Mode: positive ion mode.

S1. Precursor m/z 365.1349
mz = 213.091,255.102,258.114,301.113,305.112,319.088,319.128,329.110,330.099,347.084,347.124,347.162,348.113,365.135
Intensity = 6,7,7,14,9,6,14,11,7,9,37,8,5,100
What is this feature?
Neutral losses: H2O to 347.124, H2O + NH3 to 330.099. Tentative composition C17H21N2O7+. A better scan would help confirm this. Eluted at 133 s.

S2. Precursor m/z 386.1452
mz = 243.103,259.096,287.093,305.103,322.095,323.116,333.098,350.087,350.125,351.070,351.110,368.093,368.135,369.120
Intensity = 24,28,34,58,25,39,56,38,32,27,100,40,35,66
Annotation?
Neutral losses: H2O to 368.135, 2 H2O to 350.125. Peaks explained: 368.135 C17H22NO8+, 350.125 C17H20NO7+, 333.098 C17H17O7+, 305.103 C16H17O6+. Ion formula C17H24NO9+; adduct and structure open. Eluted at 137 s.

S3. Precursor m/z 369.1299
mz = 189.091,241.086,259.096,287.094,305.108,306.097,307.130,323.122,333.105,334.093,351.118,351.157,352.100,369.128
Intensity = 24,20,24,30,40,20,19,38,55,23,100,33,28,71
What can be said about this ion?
Neutral losses: H2O + NH3 to 334.093. Ion formula C16H21N2O8+; adduct and structure open. A better scan would help confirm this. Eluted at 139 s.

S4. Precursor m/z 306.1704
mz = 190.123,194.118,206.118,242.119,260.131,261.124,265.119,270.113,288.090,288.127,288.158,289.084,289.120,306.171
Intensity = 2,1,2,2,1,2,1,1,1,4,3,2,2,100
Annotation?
Main product ions: 242.119 C15H16NO2+, 206.118 C12H16NO2+, 194.118 C11H16NO2+, 190.123 C12H16NO+. Tentative composition C17H24NO4+. Eluted at 136 s.

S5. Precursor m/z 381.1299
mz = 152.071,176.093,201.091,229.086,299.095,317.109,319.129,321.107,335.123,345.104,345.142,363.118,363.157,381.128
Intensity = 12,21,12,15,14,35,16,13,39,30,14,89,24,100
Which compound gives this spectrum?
Tentative composition C17H21N2O8+. A better scan would help confirm this. Eluted at 134 s.

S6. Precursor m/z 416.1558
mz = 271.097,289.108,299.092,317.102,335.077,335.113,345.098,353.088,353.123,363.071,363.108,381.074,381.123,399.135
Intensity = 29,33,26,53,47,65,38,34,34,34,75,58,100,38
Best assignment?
Fragments: 363.108 C18H19O8+, 335.113 C17H19O7+, 335.077 C16H15O8+, 317.102 C17H17O6+. Ion C18H26NO10+, likely [M+NH4]+ of C18H22O10; structure open. Eluted at 139 s.

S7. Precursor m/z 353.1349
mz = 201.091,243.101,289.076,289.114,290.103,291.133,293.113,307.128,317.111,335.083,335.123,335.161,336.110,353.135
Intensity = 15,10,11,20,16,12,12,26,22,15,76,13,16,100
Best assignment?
Neutral losses: H2O to 335.123, C2H4O2 to 293.113. Tentative composition C16H21N2O7+. Eluted at 138 s.

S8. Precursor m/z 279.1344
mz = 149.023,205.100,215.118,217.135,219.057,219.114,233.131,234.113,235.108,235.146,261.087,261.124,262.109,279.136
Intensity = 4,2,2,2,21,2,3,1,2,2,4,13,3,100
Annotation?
Neutral losses: NH3 to 262.109, H2O to 261.124. Ion formula C14H19N2O4+; adduct and structure open. A better scan would help confirm this. Eluted at 133 s.

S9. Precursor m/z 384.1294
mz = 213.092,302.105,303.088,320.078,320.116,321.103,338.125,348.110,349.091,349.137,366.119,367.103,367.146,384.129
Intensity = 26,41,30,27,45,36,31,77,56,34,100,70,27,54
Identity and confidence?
Neutral losses: NH3 to 367.103, H2O to 366.119. Fragment formulas: 367.103 C17H19O9+, 366.119 C17H20NO8+. Ion formula C17H22NO9+; adduct and structure open. Eluted at 137 s.

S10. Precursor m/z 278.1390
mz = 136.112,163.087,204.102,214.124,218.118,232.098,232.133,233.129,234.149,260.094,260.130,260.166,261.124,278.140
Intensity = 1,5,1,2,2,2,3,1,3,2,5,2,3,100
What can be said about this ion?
Neutral losses: CO2 to 234.149, CH2O2 to 232.133, C2H6O to 232.098, C2H4O2 to 218.118. Ion C15H20NO4+, likely [M+H]+ of C15H19NO4; structure open. Eluted at 134 s.

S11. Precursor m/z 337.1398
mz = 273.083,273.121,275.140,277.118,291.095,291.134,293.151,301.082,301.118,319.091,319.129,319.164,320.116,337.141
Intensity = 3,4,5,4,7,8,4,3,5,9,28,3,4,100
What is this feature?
Neutral losses: H2O to 319.129, 2 H2O to 301.118, CH2O2 to 291.134, C2H4O2 to 277.118. Tentative composition C16H21N2O6+. Eluted at 132 s.

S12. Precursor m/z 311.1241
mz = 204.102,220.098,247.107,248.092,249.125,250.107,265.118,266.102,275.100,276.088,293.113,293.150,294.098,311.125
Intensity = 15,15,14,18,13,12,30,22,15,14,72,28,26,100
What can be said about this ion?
Neutral losses: NH3 to 294.098, H2O to 293.113, CH3NO to 266.102, CH2O2 to 265.118. Ion C14H19N2O6+, likely [M+H]+ of C14H18N2O6; structure open. Eluted at 138 s.

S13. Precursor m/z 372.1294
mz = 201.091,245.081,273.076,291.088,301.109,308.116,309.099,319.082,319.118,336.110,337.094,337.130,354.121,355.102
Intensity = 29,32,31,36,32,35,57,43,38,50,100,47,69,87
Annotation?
Neutral losses: NH3 to 355.102, H2O + NH3 to 337.094. Ion formula C16H22NO9+; adduct and structure open. Eluted at 137 s.

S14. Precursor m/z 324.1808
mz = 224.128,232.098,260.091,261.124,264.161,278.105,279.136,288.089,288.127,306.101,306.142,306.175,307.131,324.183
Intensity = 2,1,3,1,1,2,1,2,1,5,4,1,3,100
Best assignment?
Tentative composition C17H26NO5+. A better scan would help confirm this. Eluted at 135 s.

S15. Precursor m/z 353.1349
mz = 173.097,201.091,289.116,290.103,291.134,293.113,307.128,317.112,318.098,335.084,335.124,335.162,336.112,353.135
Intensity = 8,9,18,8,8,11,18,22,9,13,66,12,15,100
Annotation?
Neutral losses: H2O to 335.124, H2O + NH3 to 318.098, C2H4O2 to 293.113. Main product ions: 335.124 C16H19N2O6+, 293.113 C14H17N2O5+. Tentative composition C16H21N2O7+. Eluted at 132 s.

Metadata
Source given for the study: environmental samples
Mass spectrometer: Q Exactive
Preparation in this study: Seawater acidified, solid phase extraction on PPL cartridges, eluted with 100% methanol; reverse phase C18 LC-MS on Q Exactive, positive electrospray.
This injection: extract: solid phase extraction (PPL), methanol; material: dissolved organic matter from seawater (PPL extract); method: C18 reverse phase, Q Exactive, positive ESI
Study: Lab ETNP 2017 and 2018
Tags: DOM, marine metabolomes
